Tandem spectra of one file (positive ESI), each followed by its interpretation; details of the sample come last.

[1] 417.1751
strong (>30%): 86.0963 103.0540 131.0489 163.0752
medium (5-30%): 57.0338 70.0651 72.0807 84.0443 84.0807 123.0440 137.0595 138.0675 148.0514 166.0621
Small ions: 123.0440 C7H7O2+, 103.0540 C8H7+, 86.0963 C5H12N+, 84.0807 C5H10N+, 84.0443 C4H6NO+, 72.0807 C4H10N+, 70.0651 C4H8N+, 57.0338 C3H5O+. Commonly read as 86.0963 (leucine or isoleucine immonium), 84.0807 (lysine or pipecolate immonium), 84.0443 (glutamate or glutamine fragment), though other structures fit. No confident formula. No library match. Collision energy 27.5.

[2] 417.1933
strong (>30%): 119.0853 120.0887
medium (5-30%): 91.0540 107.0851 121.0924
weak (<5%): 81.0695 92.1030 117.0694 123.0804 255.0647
Small ions: 119.0853 C9H11+, 107.0851 C8H11+, 91.0540 C7H7+. Commonly read as 91.0540 (benzyl or tropylium), though other structures fit. No confident formula. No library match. Collision energy 27.5.

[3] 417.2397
strong (>30%): 67.0543 [C5H7+] 81.0697 [C6H9+] 95.0853 [C7H11+] 98.9840 [H4O4P+] 155.0101 [C3H8O5P+]
medium (5-30%): 55.0545 [C4H7+] 69.0699 [C5H9+] 79.0540 [C6H7+] 91.0540 [C7H7+] 93.0698 [C7H9+] 107.0853 [C8H11+] 109.1010 [C8H13+] 245.2272 263.2366 [C18H31O+]
Ion formula probably C21H38O6P+. Collision energy 27.5.
Candidates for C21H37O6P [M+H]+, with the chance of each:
  CPA(18:2(9Z,12Z)/0:0), CCCCCC=CCC=CCCCCCCCC(=O)OCC1COP(=O)(O)O1 43%
  not listed 57%

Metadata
Source given for the study: Manihot esculenta
Instrument: Q Exactive
Project: Reference metabolome of Manihot esculenta, several tissues, redundant spectra removed
